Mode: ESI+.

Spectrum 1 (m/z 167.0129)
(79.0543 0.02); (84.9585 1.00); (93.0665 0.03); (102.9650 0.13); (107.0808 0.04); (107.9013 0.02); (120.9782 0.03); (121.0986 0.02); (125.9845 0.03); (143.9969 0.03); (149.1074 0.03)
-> Likely inorganic or metal-containing ion. Observed at 3.2 min.

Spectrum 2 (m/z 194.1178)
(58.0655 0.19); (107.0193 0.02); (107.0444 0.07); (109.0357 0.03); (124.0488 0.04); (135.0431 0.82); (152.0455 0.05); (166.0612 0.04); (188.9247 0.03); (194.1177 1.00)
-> Ion formula probably C11H16NO2+. Another ion of the same compound would help confirm this. Observed at 3.2 min.
Peak assignments: 194.1177 = precursor; 135.0431 = C8H7O2+; 58.0655 = C3H8N+

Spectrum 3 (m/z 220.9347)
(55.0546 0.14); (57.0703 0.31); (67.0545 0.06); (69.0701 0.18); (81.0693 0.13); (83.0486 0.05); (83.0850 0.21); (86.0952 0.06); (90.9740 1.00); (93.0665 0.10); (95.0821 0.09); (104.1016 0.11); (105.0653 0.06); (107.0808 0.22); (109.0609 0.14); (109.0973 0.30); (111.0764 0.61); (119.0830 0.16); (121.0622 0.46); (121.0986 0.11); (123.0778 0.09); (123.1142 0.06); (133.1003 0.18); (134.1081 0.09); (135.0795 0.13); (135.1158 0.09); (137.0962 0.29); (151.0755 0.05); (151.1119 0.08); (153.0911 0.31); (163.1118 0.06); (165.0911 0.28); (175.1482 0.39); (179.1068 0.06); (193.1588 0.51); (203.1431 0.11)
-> No confident formula. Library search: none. Observed at 3.2 min.

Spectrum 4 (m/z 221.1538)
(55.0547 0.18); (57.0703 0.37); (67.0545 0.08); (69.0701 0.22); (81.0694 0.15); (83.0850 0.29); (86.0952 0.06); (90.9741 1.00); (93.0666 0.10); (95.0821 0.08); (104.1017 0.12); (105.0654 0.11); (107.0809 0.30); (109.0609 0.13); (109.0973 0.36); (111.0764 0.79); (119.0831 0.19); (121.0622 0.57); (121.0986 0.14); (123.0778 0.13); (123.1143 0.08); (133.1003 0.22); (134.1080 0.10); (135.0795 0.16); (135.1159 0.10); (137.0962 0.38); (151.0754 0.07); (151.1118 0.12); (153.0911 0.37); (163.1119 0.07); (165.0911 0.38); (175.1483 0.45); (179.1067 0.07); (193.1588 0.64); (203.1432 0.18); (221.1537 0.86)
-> Mass differences fit C4H8 to 165.0911, C5H8 to 153.0911. By mass alone: 135.1159 C10H15+, 135.0795 C9H11O+, 133.1003 C10H13+, 83.0850 C6H11+, 81.0694 C6H9+. No confident formula. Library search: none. Observed at 3.3 min.

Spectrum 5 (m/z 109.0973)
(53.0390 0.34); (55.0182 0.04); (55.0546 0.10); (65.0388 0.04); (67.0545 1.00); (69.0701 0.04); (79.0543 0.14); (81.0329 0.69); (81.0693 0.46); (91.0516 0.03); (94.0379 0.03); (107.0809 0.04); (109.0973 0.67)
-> No confident formula. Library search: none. Observed at 3.3 min.

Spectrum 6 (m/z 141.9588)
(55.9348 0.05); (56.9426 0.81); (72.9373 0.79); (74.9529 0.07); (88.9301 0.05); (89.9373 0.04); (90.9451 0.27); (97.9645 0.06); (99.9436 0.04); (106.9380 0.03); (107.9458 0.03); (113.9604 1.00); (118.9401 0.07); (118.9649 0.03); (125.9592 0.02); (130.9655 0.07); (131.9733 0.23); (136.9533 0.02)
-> Likely inorganic or metal-containing ion. Observed at 3.3 min.

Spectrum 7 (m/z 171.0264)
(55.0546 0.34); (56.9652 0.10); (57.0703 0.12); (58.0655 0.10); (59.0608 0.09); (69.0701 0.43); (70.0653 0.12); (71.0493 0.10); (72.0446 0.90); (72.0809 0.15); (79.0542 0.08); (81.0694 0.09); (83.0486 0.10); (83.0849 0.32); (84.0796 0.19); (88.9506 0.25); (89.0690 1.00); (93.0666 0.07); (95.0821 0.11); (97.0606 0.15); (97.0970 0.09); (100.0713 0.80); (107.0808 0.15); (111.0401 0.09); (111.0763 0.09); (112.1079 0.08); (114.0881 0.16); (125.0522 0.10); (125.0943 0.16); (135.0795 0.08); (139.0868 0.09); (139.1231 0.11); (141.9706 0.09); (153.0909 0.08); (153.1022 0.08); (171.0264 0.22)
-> By mass alone: 83.0486 C5H7O+. No confident formula. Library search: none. Observed at 3.3 min.

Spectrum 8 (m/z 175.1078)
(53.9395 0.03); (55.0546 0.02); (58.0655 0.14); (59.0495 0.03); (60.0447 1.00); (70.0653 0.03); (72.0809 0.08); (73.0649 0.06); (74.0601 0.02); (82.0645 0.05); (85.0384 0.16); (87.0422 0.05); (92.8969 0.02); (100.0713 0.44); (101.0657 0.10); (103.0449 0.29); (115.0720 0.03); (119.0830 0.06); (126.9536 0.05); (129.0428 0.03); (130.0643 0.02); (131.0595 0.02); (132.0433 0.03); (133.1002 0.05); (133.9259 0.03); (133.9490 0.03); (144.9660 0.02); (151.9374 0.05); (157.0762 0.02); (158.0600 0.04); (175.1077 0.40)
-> Ion C7H15N2O3+, likely [M+H]+ of C7H14N2O3; structure open. Observed at 3.4 min.
Peak assignments: 175.1077 = precursor; 85.0384 = C3H5N2O+; 82.0645 = C5H8N+; 73.0649 = C4H9O+; 72.0809 = C4H10N+; 60.0447 = C2H6NO+; 58.0655 = C3H8N+

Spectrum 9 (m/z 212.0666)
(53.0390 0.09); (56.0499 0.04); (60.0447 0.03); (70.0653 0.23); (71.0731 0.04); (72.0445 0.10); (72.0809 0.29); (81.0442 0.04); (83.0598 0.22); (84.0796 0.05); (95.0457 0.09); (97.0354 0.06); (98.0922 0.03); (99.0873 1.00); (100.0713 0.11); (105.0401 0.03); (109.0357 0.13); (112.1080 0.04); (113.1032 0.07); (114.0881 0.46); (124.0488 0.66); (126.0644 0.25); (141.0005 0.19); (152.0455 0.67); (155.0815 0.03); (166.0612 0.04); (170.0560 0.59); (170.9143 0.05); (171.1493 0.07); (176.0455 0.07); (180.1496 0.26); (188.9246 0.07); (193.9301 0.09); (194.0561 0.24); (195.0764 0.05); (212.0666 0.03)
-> Ion C8H10N3O4+, likely [M+H]+ of C8H9N3O4; structure open. Observed at 3.4 min.

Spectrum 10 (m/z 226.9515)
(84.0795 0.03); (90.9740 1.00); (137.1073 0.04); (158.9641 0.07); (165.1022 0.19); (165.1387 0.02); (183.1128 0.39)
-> Probably not a sample metabolite as such: salt cluster ion, C3H3O6Na4+. Observed at 3.4 min.

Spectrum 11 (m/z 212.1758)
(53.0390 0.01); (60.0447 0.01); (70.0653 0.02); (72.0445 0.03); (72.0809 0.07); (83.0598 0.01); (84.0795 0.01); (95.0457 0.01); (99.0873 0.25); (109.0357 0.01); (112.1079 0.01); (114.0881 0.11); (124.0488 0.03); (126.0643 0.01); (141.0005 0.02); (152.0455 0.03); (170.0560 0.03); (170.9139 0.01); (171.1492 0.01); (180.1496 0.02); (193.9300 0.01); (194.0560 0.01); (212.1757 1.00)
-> Ion formula probably C11H22N3O+. Another ion of the same compound would help confirm this. Observed at 3.5 min.

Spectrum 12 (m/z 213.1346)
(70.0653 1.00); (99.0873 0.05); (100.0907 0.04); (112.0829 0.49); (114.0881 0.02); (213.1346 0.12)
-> Ion C9H17N4O2+, likely [M+H]+ of C9H16N4O2; structure open. Observed at 3.5 min.
Peak assignments: 213.1346 = precursor; 70.0653 = C4H8N+

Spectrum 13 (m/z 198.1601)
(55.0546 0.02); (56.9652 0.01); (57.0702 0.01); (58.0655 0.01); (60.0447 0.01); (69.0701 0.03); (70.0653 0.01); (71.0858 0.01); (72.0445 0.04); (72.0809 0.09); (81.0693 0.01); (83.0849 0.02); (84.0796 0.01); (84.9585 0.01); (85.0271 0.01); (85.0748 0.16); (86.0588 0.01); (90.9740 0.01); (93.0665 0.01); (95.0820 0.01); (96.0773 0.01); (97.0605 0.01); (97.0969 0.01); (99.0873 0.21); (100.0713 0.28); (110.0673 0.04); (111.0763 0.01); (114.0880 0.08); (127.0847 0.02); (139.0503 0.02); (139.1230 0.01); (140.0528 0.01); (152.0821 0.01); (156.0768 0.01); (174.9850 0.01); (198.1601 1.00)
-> Ion formula probably C10H20N3O+. Observed at 3.5 min.

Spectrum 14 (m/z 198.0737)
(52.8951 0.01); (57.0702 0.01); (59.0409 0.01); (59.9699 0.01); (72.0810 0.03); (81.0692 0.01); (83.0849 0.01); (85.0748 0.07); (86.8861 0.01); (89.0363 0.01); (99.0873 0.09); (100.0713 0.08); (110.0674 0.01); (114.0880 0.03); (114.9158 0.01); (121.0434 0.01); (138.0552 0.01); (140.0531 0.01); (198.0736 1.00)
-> Ion formula probably C7H13NNaO4+. Another ion of the same compound would help confirm this. Observed at 3.6 min.

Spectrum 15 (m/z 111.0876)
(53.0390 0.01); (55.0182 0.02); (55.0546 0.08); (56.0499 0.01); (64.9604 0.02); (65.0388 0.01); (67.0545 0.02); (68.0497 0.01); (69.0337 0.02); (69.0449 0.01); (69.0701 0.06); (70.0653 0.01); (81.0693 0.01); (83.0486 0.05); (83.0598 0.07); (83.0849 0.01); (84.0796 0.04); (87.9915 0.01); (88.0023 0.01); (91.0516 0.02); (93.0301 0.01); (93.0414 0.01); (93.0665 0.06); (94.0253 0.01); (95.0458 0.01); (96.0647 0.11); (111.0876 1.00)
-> No confident formula. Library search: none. Observed at 3.6 min.

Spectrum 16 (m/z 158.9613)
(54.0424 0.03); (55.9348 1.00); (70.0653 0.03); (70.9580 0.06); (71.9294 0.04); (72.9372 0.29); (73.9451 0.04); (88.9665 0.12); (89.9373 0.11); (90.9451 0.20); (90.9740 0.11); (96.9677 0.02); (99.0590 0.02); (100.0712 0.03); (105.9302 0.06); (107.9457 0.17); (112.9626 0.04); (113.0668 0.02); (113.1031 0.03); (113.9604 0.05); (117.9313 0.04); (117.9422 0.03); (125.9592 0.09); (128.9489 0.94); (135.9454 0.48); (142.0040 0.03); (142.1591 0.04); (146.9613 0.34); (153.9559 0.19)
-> Likely inorganic or metal-containing ion. Observed at 3.6 min.

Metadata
Organism: Caenorhabditis elegans
Acquired on: Q Exactive HF
Genotype: cest-33 mutant
Material: worm body (endo-metabolome)
Method: positive ion mode
Data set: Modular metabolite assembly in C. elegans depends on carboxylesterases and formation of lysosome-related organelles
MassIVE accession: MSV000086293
